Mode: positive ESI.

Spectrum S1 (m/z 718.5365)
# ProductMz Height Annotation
579.528 134
578.515 443 C36H68NO4+ (C3H9O4P lost)
577.514 999
340.291 35
308.292 146
282.263 32
265.252 69 C18H33O+
247.251 32
240.227 47
239.239 45 C16H31O+
185.075 94
184.073 880 C5H15NO4P+
109.103 42 C8H13+
95.087 72 C7H11+
Result: Composition C39H77NO8P+; not identified further. Likely class: Glycerophospholipids. A better scan would help confirm this. It comes off at 527 s.

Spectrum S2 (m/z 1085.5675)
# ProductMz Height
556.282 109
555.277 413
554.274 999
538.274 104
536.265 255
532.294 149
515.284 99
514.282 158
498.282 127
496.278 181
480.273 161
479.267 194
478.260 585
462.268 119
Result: Tentative composition C52H90N2NaO16S2+. Another ion of the same compound would help confirm this. Much of the strong signal is not assigned to this ion. It comes off at 240 s.

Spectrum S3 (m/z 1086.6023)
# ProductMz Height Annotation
517.297 69
516.297 155
499.285 87
498.287 273
482.280 96
481.280 316
480.277 999
463.269 69
462.267 255
377.266 208
360.259 194
359.256 762 C23H35O3+
342.250 178
341.247 556 C23H33O2+
Result: Tentative composition C52H96NO18S2+. Another ion of the same compound would help confirm this. It comes off at 256 s.

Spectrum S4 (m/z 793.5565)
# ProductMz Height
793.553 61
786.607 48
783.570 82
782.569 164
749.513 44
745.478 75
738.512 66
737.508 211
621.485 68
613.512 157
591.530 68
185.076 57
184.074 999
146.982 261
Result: Tentative composition C45H79NO8P+. It comes off at 642 s.

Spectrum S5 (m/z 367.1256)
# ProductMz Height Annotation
339.222 88
322.085 107
321.119 816 C14H22KN2O4+ (CH2O2 lost)
295.102 191
278.109 88
277.095 792 C12H18KN2O3+ (C3H6O3 lost)
252.082 99
251.080 999 C10H16KN2O3+ (C5H8O3 lost)
233.070 461 C10H14KN2O2+ (C5H10O4 lost)
225.064 93 C8H14KN2O3+ (C7H10O3 lost)
207.056 560 C13H12K+ (C2H12N2O6 lost)
189.044 249
181.033 366
163.030 103
Result: Tentative composition C15H24KN2O6+. Another ion of the same compound would help confirm this. It comes off at 134 s.

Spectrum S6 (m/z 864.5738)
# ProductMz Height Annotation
797.594 463
797.536 147
796.582 999
739.446 90 C38H69NaO10P+ (C8H15N lost)
738.513 200
737.513 349
735.505 74
614.534 107
614.490 108
613.509 499
591.516 181
184.077 163 C12H10NO+
164.992 84 C2H7NaO5P+
146.983 867 C2H5NaO4P+
Result: Tentative composition C46H84NNaO10P+. Another ion of the same compound would help confirm this. It comes off at 703 s.

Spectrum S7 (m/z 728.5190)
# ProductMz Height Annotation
670.453 95
669.445 113 C35H67NaO8P+ (C3H9N lost)
547.447 30
546.453 85 C32H61NNaO4+ (C6H15O4P lost)
546.349 29
545.455 165
524.457 43
523.473 179
450.287 25
441.223 31
211.205 38
185.075 27
184.075 999
146.983 510
Result: Tentative composition C38H76NNaO8P+. Likely class: Glycerophospholipids. It comes off at 718 s.

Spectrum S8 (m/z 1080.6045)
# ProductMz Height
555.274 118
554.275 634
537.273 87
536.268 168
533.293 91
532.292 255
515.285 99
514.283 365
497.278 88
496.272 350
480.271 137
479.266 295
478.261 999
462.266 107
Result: C52H94N3O16S2+; most likely C26H45NO8S as [2M+NH4]+. No structure assigned. Likely class: Steroids and steroid derivatives. Another ion of the same compound would help confirm this. It comes off at 240 s.

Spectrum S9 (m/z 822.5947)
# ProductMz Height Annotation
822.598 138 C47H85NO8P+ precursor
808.582 88 C46H83NO8P+ (CH2 lost)
763.524 164 C44H76O8P+ (C3H9N lost)
745.454 74
652.532 101
651.529 166 C36H76O7P+ (C11H9NO lost)
641.536 85
639.536 137
625.511 129
621.484 119 C34H70O7P+
617.535 76
185.071 73
184.073 999 C5H15NO4P+
146.984 779 C4H4O4P+
Result: C47H85NO8P+; most likely C47H84NO8P as [M+H]+. No structure assigned. Likely class: Glycerophospholipids. It comes off at 647 s.

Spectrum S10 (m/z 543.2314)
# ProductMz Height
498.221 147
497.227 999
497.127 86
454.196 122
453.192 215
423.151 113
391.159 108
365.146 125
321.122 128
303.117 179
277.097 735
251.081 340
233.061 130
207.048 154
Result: Neutral losses: CH2O2 to 497.227. Ranked ion formulas (unconfirmed): C26H36N2NaO9+ (90% of fragment height). It comes off at 183 s.

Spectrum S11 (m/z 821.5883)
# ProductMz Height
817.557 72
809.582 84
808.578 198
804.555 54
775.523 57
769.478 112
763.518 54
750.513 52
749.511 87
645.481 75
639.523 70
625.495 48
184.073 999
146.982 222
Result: Tentative composition C47H83NO8P+. It comes off at 620 s.

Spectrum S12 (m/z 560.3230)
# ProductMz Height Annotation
508.288 117
507.292 337
506.293 999 C28H44NO5S+ (3 H2O lost)
396.180 64
353.280 97
255.205 75
241.196 125 C18H25+
227.179 212 C17H23+
215.178 70 C16H23+
213.165 146 C16H21+
199.148 89 C15H19+
159.118 183 C12H15+
145.103 216
126.025 424
Result: C28H50NO8S+; most likely C28H49NO8S as [M+H]+. No structure assigned. It comes off at 274 s.
Ranked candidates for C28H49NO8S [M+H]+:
- CC(CCC(=O)N(CCO)CCS(=O)(=O)O)C1CCC2C3C(O)CC4CC(O)CCC4(C)C3CC(O)C12C 23%
- other 77%

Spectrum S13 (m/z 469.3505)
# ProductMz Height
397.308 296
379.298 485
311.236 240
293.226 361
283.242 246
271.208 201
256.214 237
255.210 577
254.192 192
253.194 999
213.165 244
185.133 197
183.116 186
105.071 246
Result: Composition C27H49O6+; not identified further. A better scan would help confirm this. It comes off at 265 s.

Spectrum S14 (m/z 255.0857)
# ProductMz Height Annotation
209.083 39
199.124 43
197.074 41
196.060 86
196.037 39
195.066 999 C10H11O4+ (C2H4O2 lost)
192.083 55
191.073 166
191.053 56
167.072 143 C9H11O3+ (C3H4O3 lost)
155.034 93 C7H7O4+ (C5H8O2 lost)
152.071 118
139.040 235 C7H7O3+ (C5H8O3 lost)
134.057 51
Result: Tentative composition C12H15O6+. It comes off at 221 s.

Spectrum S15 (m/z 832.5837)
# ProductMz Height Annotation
832.588 134 C46H84NNaO8P+ precursor
830.559 24
774.511 62
773.510 176 C43H75NaO8P+ (C3H9N lost)
651.524 30
650.520 137
649.512 314
647.505 24
628.535 24
627.526 59
341.304 31
185.079 36
184.074 999
146.984 241 C4H4O4P+
Result: Tentative composition C46H84NNaO8P+. Likely class: Glycerophospholipids. It comes off at 369 s.

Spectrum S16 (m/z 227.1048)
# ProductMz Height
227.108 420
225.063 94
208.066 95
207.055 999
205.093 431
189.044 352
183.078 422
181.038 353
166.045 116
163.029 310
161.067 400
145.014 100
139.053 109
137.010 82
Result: Tentative composition C15H15O2+. A better scan would help confirm this. Much of the strong signal is not assigned to this ion. It comes off at 173 s.

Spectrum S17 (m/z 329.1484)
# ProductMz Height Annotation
269.130 223 C16H17N2O2+ (C2H4O2 lost)
256.115 101
255.113 527 C15H15N2O2+ (C3H6O2 lost)
241.138 87
240.096 94
238.107 83 C12H16NO4+ (C6H5N lost)
228.121 235
227.118 999 C14H15N2O+ (C4H6O3 lost)
224.107 103 C15H14NO+ (C3H7NO3 lost)
213.105 84
212.097 314
210.092 389 C14H12NO+ (C4H9NO3 lost)
199.120 103
134.062 82
Result: C18H21N2O4+; most likely C18H20N2O4 as [M+H]+. No structure assigned. It comes off at 260 s.
Ranked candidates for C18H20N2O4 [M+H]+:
- C=CC1=C(C)C(=O)NC1=Cc1[nH]c(C=O)c(CCC(=O)OC)c1C 15%
- C=CC1=C(C)C(=Cc2[nH]c(C=O)c(CCC(=O)OC)c2C)NC1=O 8%
- CCC1=C2CCc3c([nH]c(C=O)c3CCC(=O)OC)C=C2NC1=O 5%
- other 72%

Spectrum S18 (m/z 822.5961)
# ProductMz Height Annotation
822.589 122
808.602 183
763.535 139 C44H76O8P+ (C3H9N lost)
749.513 115 C43H74O8P+ (C4H11N lost)
652.536 86
651.517 107
648.505 85
647.511 107
639.537 140
639.498 113
625.504 89
621.481 150 C34H70O7P+
184.076 838 C12H10NO+
146.985 999 C4H4O4P+
Result: C47H85NO8P+; most likely C47H84NO8P as [M+H]+. No structure assigned. It comes off at 691 s.

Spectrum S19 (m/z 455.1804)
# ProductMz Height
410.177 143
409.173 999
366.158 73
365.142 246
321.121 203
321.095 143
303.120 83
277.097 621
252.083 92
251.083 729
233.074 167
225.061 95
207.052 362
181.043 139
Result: Reads as metal adduct ion. It comes off at 167 s.

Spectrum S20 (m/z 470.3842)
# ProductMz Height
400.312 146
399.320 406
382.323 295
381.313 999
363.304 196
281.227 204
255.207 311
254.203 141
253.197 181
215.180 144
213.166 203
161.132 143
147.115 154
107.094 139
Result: [M+NH4]+ of C27H48O5; a weak lead is 5beta-Bufol, CC(CCCC(C)(O)CO)C1CCC2C3C(O)CC4CC(O)CCC4(C)C3CC(O)C12C or something close to it. Much of the strong signal is not assigned to this ion. It comes off at 306 s.

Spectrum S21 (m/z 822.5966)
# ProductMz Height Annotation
808.578 85
769.449 63
763.536 70
749.511 79 C43H74O8P+ (C4H11N lost)
651.532 72
646.479 61 C35H69NO7P+ (C12H16O lost)
645.483 121 C36H70O7P+ (C11H15NO lost)
639.531 84
626.518 64
625.516 111
603.535 77 C39H71O4+
185.072 78
184.074 999 C5H15NO4P+
146.983 481
Result: C47H85NO8P+; most likely C47H84NO8P as [M+H]+. No structure assigned. Likely class: Glycerophospholipids. It comes off at 605 s.

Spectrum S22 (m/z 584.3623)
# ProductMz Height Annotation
531.332 550 C28H51O7S+ (C3H3N lost)
530.325 999
410.295 223 C20H44NO5S+ (C11H10O2 lost)
409.288 793
405.313 256 C29H41O+ (C2H13NO6S lost)
253.194 597 C19H25+
217.033 361
208.063 232 C7H14NO4S+
199.149 269 C15H19+
199.019 690
173.133 201 C13H17+
159.119 392
145.106 198 C8H17S+
126.025 544
Result: Tentative composition C31H54NO7S+. A better scan would help confirm this. It comes off at 321 s.

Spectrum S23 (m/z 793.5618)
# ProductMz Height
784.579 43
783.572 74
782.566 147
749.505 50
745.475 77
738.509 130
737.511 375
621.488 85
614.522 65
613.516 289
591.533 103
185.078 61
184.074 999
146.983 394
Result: Tentative composition C45H79NO8P+. It comes off at 728 s.

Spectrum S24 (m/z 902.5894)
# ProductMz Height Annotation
835.605 321
834.600 773
832.561 143
831.574 372
830.557 211
776.544 188
775.526 359
772.493 163
771.503 149
652.540 375
651.529 391
648.509 270
647.477 158
146.984 999 C4H4O4P+
Result: Tentative composition C49H86NNaO10P+. Another ion of the same compound would help confirm this. It comes off at 686 s.

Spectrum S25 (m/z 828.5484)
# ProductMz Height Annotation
828.546 193 C46H80NNaO8P+ precursor
771.489 41 C43H73NaO8P+ (C3H7N lost)
770.482 85
769.482 190 C43H71NaO8P+ (C3H9N lost)
649.507 68
647.477 43
646.488 149
645.484 462
623.493 74
339.287 51 C19H40NaO3+
185.076 53
184.073 999
164.995 39
146.984 377 C4H4O4P+
Result: Tentative composition C46H80NNaO8P+. Likely class: Glycerophospholipids. It comes off at 544 s.

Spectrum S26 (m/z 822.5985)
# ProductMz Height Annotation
809.587 48
808.594 56
776.525 49
763.511 78
749.485 49
652.534 76
652.499 50
651.535 130
639.534 79
626.524 60 C37H73NO4P+ (C10H12O4 lost)
625.517 94
185.076 67
184.073 999 C5H15NO4P+
146.983 626
Result: C47H85NO8P+; most likely C47H84NO8P as [M+H]+. No structure assigned. Likely class: Glycerophospholipids. It comes off at 576 s.

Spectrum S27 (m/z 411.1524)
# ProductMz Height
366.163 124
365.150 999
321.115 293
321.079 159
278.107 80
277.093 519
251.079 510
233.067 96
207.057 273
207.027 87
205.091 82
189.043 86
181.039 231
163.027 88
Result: Neutral losses: CH2O2 to 365.150. Ranked ion formulas (unconfirmed): C14H27N4O8S+ (92% of fragment height). It comes off at 152 s.

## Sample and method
Source given for the study: animalia
Mass spectrometer: maXis
Preparation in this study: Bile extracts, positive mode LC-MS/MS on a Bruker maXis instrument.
Material: bile
Method: positive mode LC-MS/MS, maXis
Data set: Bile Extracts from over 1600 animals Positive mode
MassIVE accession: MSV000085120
